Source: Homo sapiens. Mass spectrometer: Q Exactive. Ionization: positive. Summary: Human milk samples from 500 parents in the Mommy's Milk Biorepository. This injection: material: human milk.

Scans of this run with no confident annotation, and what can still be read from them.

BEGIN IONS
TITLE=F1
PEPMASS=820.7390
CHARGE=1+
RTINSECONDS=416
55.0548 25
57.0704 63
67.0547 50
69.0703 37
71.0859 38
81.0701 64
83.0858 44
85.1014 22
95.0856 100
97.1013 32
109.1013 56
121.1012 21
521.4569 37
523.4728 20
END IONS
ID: C51H98NO6+; most likely C51H94O6 as [M+NH4]+. No structure assigned. Estimated probability 0.78.
Assigned peaks: m/z 55.0548 C4H7+; m/z 57.0704 C4H9+; m/z 67.0547 C5H7+; m/z 69.0703 C5H9+; m/z 71.0859 C5H11+; m/z 81.0701 C6H9+; m/z 83.0858 C6H11+; m/z 85.1014 C6H13+; m/z 95.0856 C7H11+; m/z 97.1013 C7H13+; m/z 109.1013 C8H13+; m/z 121.1012 C9H13+; m/z 521.4569 C33H61O4+; m/z 523.4728 C33H63O4+

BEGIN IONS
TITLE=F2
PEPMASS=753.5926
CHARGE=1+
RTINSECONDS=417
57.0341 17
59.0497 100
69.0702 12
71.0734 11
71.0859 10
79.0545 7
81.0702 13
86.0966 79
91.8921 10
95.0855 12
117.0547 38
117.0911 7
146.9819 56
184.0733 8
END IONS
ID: Low-mass fragments fit 117.0911 C6H13O2+, 117.0547 C5H9O3+, 95.0855 C7H11+, 86.0966 C5H12N+, 81.0702 C6H9+, 79.0545 C6H7+, 71.0859 C5H11+, 69.0702 C5H9+, 59.0497 C3H7O+. No formula scored well. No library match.

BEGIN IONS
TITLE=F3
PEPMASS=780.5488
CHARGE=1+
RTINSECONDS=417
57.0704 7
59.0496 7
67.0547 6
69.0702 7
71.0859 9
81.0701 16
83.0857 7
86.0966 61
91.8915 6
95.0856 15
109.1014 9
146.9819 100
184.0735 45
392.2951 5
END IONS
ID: C42H80NNaO8P+; most likely C42H80NO8P as [M+Na]+. No structure assigned. Estimated probability 0.83.
Assigned peaks: m/z 57.0704 C4H9+; m/z 59.0496 C3H7O+; m/z 67.0547 C5H7+; m/z 69.0702 C5H9+; m/z 71.0859 C5H11+; m/z 81.0701 C6H9+; m/z 83.0857 C6H11+; m/z 86.0966 C5H12N+; m/z 95.0856 C7H11+; m/z 109.1014 C8H13+; m/z 146.9819 C2H5NaO4P+; m/z 392.2951 C27H38NO+

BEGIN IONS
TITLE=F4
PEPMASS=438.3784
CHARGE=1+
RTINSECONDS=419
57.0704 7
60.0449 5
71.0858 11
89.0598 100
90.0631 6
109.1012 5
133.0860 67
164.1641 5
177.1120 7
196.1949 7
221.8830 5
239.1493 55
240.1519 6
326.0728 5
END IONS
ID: C23H52NO6+; most likely C23H48O6 as [M+NH4]+. No structure assigned. Likely class: Organooxygen compounds. Estimated probability 0.88.
Structure candidates for C23H48O6 [M+NH4]+, most likely first: 2-[2-[2-[2-(2-tridecoxyethoxy)ethoxy]ethoxy]ethoxy]ethanol, CCCCCCCCCCCCCOCCOCCOCCOCCOCCO: 0.13; CCCCCCCCCCCC(C)OCCOCCOCCOCCOCCO (in silico): 0.08; CCCCCCCC(CCCCC)OCCOCCOCCOCCOCCO: 0.03; other: 0.76
Assigned peaks: m/z 57.0704 C4H9+; m/z 71.0858 C5H11+; m/z 109.1012 C8H13+; m/z 239.1493 C10H23O6+

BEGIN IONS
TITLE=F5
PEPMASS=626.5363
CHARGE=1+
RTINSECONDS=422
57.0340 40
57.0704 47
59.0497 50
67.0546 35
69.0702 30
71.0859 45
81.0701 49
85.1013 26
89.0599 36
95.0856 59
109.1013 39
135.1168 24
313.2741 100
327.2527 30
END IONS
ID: C37H72NO6+; most likely C37H68O6 as [M+NH4]+. No structure assigned. Estimated probability 0.97.
Assigned peaks: m/z 57.0340 C3H5O+; m/z 57.0704 C4H9+; m/z 59.0497 C3H7O+; m/z 67.0546 C5H7+; m/z 69.0702 C5H9+; m/z 71.0859 C5H11+; m/z 81.0701 C6H9+; m/z 85.1013 C6H13+; m/z 95.0856 C7H11+; m/z 109.1013 C8H13+; m/z 135.1168 C10H15+; m/z 313.2741 C19H37O3+; m/z 327.2527 C19H35O4+

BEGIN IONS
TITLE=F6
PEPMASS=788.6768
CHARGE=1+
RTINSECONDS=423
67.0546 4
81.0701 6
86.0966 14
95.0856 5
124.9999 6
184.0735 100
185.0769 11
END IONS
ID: Low-mass fragments fit 95.0856 C7H11+, 86.0966 C5H12N+, 81.0701 C6H9+. No formula scored well. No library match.

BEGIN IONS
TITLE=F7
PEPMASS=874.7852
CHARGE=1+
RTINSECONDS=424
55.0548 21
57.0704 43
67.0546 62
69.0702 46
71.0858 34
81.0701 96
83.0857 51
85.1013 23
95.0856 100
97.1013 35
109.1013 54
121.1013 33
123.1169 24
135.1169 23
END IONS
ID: Tentative composition C55H104NO6+.
Assigned peaks: m/z 55.0548 C4H7+; m/z 57.0704 C4H9+; m/z 67.0546 C5H7+; m/z 69.0702 C5H9+; m/z 71.0858 C5H11+; m/z 81.0701 C6H9+; m/z 83.0857 C6H11+; m/z 85.1013 C6H13+; m/z 95.0856 C7H11+; m/z 97.1013 C7H13+; m/z 109.1013 C8H13+; m/z 121.1013 C9H13+; m/z 123.1169 C9H15+; m/z 135.1169 C10H15+

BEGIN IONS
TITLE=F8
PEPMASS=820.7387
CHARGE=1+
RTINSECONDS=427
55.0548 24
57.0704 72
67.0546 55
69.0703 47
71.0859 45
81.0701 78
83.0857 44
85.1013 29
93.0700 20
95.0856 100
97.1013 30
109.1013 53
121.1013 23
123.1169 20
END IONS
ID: C51H98NO6+; most likely C51H94O6 as [M+NH4]+. No structure assigned. Estimated probability 0.78.
Assigned peaks: m/z 55.0548 C4H7+; m/z 57.0704 C4H9+; m/z 67.0546 C5H7+; m/z 69.0703 C5H9+; m/z 71.0859 C5H11+; m/z 81.0701 C6H9+; m/z 83.0857 C6H11+; m/z 85.1013 C6H13+; m/z 93.0700 C7H9+; m/z 95.0856 C7H11+; m/z 97.1013 C7H13+; m/z 109.1013 C8H13+; m/z 121.1013 C9H13+; m/z 123.1169 C9H15+

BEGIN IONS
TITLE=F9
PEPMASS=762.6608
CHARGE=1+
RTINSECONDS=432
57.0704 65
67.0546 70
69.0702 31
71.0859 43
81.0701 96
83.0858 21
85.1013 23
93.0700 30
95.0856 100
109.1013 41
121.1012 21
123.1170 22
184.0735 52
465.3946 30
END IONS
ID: Low-mass fragments fit 123.1170 C9H15+, 121.1012 C9H13+, 109.1013 C8H13+, 95.0856 C7H11+, 93.0700 C7H9+, 85.1013 C6H13+, 83.0858 C6H11+, 81.0701 C6H9+, 71.0859 C5H11+, 69.0702 C5H9+, 67.0546 C5H7+, 57.0704 C4H9+. No formula scored well. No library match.

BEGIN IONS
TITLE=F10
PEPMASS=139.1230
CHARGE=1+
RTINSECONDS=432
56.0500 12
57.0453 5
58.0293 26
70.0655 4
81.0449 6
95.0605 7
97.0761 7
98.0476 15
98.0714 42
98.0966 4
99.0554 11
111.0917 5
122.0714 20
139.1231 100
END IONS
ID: Tentative composition C8H15N2+. A better scan would help confirm this.

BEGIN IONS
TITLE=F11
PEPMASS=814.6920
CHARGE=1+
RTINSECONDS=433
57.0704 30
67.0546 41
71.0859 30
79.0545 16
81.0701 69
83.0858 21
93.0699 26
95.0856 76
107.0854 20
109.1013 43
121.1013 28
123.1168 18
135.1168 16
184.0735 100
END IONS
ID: Low-mass fragments fit 135.1168 C10H15+, 123.1168 C9H15+, 121.1013 C9H13+, 109.1013 C8H13+, 107.0854 C8H11+, 95.0856 C7H11+, 93.0699 C7H9+, 83.0858 C6H11+, 81.0701 C6H9+, 79.0545 C6H7+, 71.0859 C5H11+, 67.0546 C5H7+, 57.0704 C4H9+. No formula scored well. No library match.

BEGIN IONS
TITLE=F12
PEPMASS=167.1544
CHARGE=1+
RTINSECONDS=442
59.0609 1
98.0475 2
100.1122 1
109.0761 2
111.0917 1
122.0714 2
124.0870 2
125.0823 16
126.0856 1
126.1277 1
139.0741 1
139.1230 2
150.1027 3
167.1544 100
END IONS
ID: Tentative composition C10H19N2+. A better scan would help confirm this.

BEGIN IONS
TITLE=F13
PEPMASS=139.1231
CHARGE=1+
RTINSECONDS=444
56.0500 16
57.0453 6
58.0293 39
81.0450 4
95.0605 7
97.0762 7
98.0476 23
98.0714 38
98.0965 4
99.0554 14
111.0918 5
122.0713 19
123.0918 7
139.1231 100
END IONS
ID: Tentative composition C8H15N2+. The call may need more than this one scan. Much of the strong signal is not assigned to this ion.

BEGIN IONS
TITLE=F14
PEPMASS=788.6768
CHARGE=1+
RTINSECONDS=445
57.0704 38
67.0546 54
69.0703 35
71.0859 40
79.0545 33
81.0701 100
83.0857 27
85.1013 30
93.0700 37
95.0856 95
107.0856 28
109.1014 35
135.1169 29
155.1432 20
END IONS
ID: C49H90NO6+; most likely C49H86O6 as [M+NH4]+. No structure assigned. Likely class: Glycerolipids. Estimated probability 0.93.
Assigned peaks: m/z 57.0704 C4H9+; m/z 67.0546 C5H7+; m/z 69.0703 C5H9+; m/z 71.0859 C5H11+; m/z 79.0545 C6H7+; m/z 81.0701 C6H9+; m/z 83.0857 C6H11+; m/z 85.1013 C6H13+; m/z 93.0700 C7H9+; m/z 95.0856 C7H11+; m/z 107.0856 C8H11+; m/z 109.1014 C8H13+; m/z 135.1169 C10H15+; m/z 155.1432 C10H19O+

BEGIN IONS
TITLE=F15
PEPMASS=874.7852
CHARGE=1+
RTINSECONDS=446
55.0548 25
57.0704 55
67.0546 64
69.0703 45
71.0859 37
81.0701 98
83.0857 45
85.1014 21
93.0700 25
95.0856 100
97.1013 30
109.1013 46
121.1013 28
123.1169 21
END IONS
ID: Tentative composition C55H104NO6+.
Assigned peaks: m/z 55.0548 C4H7+; m/z 57.0704 C4H9+; m/z 67.0546 C5H7+; m/z 69.0703 C5H9+; m/z 71.0859 C5H11+; m/z 81.0701 C6H9+; m/z 83.0857 C6H11+; m/z 85.1014 C6H13+; m/z 93.0700 C7H9+; m/z 95.0856 C7H11+; m/z 97.1013 C7H13+; m/z 109.1013 C8H13+; m/z 121.1013 C9H13+; m/z 123.1169 C9H15+

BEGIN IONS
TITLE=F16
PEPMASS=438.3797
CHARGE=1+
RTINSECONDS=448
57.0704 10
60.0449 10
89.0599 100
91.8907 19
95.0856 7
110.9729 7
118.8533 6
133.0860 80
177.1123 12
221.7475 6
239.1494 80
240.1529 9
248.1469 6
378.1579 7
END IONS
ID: C23H52NO6+; most likely C23H48O6 as [M+NH4]+. No structure assigned. Estimated probability 0.87.
Structure candidates for C23H48O6 [M+NH4]+, most likely first: 2-[2-[2-[2-(2-tridecoxyethoxy)ethoxy]ethoxy]ethoxy]ethanol, CCCCCCCCCCCCCOCCOCCOCCOCCOCCO: 0.13; CCCCCCCCCCCC(C)OCCOCCOCCOCCOCCO (in silico): 0.08; CCCCCCCC(CCCCC)OCCOCCOCCOCCOCCO: 0.03; other: 0.76
Assigned peaks: m/z 57.0704 C4H9+; m/z 95.0856 C7H11+; m/z 239.1494 C10H23O6+

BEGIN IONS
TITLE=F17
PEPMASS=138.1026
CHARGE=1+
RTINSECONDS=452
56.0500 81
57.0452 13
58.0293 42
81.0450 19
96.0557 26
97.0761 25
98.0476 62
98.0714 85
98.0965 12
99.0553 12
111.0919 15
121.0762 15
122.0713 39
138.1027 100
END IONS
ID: C7H12N3+; most likely C7H11N3 as [M+H]+. No structure assigned. Estimated probability 0.81.
Assigned peaks: m/z 56.0500 C3H6N+ loss of C4H6N2; m/z 57.0452 C2H5N2+ loss of C5H7N; m/z 81.0450 C4H5N2+ loss of C3H7N; m/z 96.0557 C4H6N3+ loss of C3H6; m/z 97.0761 C5H9N2+ loss of C2H3N; m/z 98.0714 C4H8N3+ loss of C3H4; m/z 98.0965 C6H12N+ loss of CN2; m/z 111.0919 C6H11N2+ loss of HCN; m/z 121.0762 C7H9N2+ loss of NH3; m/z 122.0713 C6H8N3+ loss of CH4; m/z 138.1027 C7H12N3+ precursor

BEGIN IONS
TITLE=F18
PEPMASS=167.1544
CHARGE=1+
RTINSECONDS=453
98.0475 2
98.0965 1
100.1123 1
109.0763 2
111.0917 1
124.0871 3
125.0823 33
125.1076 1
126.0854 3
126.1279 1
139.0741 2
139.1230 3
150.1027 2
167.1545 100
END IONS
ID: Tentative composition C10H19N2+. Another ion of the same compound would help confirm this.

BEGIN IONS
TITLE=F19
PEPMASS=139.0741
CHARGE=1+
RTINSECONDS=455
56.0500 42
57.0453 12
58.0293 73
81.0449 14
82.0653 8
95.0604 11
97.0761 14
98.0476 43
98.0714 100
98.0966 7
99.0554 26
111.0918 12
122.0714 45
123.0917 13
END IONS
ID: Low-mass fragments fit 122.0714 C6H8N3+, 99.0554 C4H7N2O+, 98.0714 C4H8N3+, 97.0761 C5H9N2+, 95.0604 C5H7N2+, 82.0653 C5H8N+, 81.0449 C4H5N2+. No formula scored well. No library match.

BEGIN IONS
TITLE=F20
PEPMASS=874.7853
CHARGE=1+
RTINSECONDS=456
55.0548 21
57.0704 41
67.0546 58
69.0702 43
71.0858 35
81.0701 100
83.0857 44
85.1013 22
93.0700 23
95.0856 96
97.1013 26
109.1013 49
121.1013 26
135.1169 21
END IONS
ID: Tentative composition C55H104NO6+.
Assigned peaks: m/z 55.0548 C4H7+; m/z 57.0704 C4H9+; m/z 67.0546 C5H7+; m/z 69.0702 C5H9+; m/z 71.0858 C5H11+; m/z 81.0701 C6H9+; m/z 83.0857 C6H11+; m/z 85.1013 C6H13+; m/z 93.0700 C7H9+; m/z 95.0856 C7H11+; m/z 97.1013 C7H13+; m/z 109.1013 C8H13+; m/z 121.1013 C9H13+; m/z 135.1169 C10H15+

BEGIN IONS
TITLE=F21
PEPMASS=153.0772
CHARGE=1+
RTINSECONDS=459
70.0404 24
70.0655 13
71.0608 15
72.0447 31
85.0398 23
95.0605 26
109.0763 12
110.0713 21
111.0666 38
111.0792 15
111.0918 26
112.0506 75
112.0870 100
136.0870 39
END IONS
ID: Tentative composition C6H9N4O+. Estimated probability 0.85.
Assigned peaks: m/z 70.0655 C4H8N+ loss of C2HN3O; m/z 71.0608 C3H7N2+ loss of C3H2N2O; m/z 72.0447 C3H6NO+ loss of C3H3N3; m/z 85.0398 C3H5N2O+ loss of C3H4N2; m/z 95.0605 C5H7N2+ loss of CH2N2O; m/z 110.0713 C5H8N3+ loss of HNCO; m/z 111.0666 C4H7N4+ loss of C2H2O; m/z 112.0506 C4H6N3O+ loss of C2H3N

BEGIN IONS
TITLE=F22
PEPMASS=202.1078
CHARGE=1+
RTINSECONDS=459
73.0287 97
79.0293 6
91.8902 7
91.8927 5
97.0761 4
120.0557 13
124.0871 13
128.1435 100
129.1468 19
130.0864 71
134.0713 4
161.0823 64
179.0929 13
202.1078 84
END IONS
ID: Ion formula C9H16NO4+; adduct and structure open. A better scan would help confirm this.

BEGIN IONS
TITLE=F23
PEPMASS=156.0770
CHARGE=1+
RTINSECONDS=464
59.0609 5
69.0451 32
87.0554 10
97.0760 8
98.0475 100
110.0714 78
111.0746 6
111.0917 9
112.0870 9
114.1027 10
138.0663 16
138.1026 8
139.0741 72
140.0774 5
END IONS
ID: [M+H]+ of C6H9N3O2, probably histidine, NC(Cc1c[nH]cn1)C(=O)O. Estimated probability 0.76.
Structure candidates for C6H9N3O2 [M+H]+, most likely first: histidine, NC(Cc1c[nH]cn1)C(=O)O: 0.76; other: 0.24
Assigned peaks: m/z 59.0609 C2H7N2+ loss of C4H3NO2; m/z 69.0451 C3H5N2+ loss of C3H5NO2; m/z 87.0554 C3H7N2O+ loss of C3H3NO; m/z 97.0760 C5H9N2+ loss of CHNO2; m/z 110.0714 C5H8N3+ histidine immonium; m/z 112.0870 C5H10N3+ loss of CO2; m/z 138.0663 C6H8N3O+ loss of H2O; m/z 139.0741 C6H9N3O+•

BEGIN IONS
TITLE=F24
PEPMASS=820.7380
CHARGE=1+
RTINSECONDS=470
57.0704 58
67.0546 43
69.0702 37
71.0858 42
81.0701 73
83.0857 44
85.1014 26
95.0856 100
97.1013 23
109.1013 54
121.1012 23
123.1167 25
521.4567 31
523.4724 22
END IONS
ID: C51H98NO6+; most likely C51H94O6 as [M+NH4]+. No structure assigned. Estimated probability 0.78.
Assigned peaks: m/z 57.0704 C4H9+; m/z 67.0546 C5H7+; m/z 69.0702 C5H9+; m/z 71.0858 C5H11+; m/z 81.0701 C6H9+; m/z 83.0857 C6H11+; m/z 85.1014 C6H13+; m/z 95.0856 C7H11+; m/z 97.1013 C7H13+; m/z 109.1013 C8H13+; m/z 121.1012 C9H13+; m/z 123.1167 C9H15+; m/z 521.4567 C33H61O4+; m/z 523.4724 C33H63O4+

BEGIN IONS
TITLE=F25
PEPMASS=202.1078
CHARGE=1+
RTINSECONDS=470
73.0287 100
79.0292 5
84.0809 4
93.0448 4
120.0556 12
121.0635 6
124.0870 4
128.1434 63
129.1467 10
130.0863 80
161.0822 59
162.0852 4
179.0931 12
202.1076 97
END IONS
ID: Ion formula C9H16NO4+; adduct and structure open. A better scan would help confirm this. Estimated probability 0.98.
Assigned peaks: m/z 73.0287 C3H5O2+; m/z 84.0809 C5H10N+; m/z 130.0863 C6H12NO2+ loss of C3H4O2; m/z 202.1076 C9H16NO4+ precursor

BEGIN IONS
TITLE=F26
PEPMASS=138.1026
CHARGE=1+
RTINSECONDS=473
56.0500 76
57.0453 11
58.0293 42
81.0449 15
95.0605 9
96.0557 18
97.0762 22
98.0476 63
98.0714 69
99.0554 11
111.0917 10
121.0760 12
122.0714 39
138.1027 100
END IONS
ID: C7H12N3+; most likely C7H11N3 as [M+H]+. No structure assigned. Estimated probability 0.81.
Assigned peaks: m/z 56.0500 C3H6N+ loss of C4H6N2; m/z 57.0453 C2H5N2+ loss of C5H7N; m/z 81.0449 C4H5N2+ loss of C3H7N; m/z 95.0605 C5H7N2+ loss of C2H5N; m/z 96.0557 C4H6N3+ loss of C3H6; m/z 97.0762 C5H9N2+ loss of C2H3N; m/z 98.0714 C4H8N3+ loss of C3H4; m/z 111.0917 C6H11N2+ loss of HCN; m/z 121.0760 C7H9N2+ loss of NH3; m/z 122.0714 C6H8N3+ loss of CH4; m/z 138.1027 C7H12N3+ precursor

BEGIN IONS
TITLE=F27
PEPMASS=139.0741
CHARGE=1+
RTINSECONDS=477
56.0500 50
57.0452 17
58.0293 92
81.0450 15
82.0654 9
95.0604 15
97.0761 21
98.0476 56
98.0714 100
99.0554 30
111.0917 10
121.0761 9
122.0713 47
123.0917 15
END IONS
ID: Low-mass fragments fit 122.0713 C6H8N3+, 99.0554 C4H7N2O+, 98.0714 C4H8N3+, 97.0761 C5H9N2+, 95.0604 C5H7N2+, 82.0654 C5H8N+, 81.0450 C4H5N2+. No formula scored well. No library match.

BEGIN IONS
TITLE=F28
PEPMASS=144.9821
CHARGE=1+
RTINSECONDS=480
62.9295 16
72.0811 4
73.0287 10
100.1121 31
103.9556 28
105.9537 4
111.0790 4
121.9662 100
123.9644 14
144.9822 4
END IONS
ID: Reads as inorganic or metal-containing ion. Estimated probability 0.80.

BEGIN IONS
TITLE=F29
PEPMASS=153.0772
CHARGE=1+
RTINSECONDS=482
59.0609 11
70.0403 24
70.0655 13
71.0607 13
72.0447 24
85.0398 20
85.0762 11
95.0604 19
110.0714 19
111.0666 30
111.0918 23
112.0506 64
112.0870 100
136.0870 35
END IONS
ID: Tentative composition C6H9N4O+. Estimated probability 0.85.
Assigned peaks: m/z 59.0609 C2H7N2+ loss of C4H2N2O; m/z 70.0655 C4H8N+ loss of C2HN3O; m/z 71.0607 C3H7N2+ loss of C3H2N2O; m/z 72.0447 C3H6NO+ loss of C3H3N3; m/z 85.0398 C3H5N2O+ loss of C3H4N2; m/z 85.0762 C4H9N2+ loss of C2N2O; m/z 95.0604 C5H7N2+ loss of CH2N2O; m/z 110.0714 C5H8N3+ loss of HNCO; m/z 111.0666 C4H7N4+ loss of C2H2O; m/z 112.0506 C4H6N3O+ loss of C2H3N
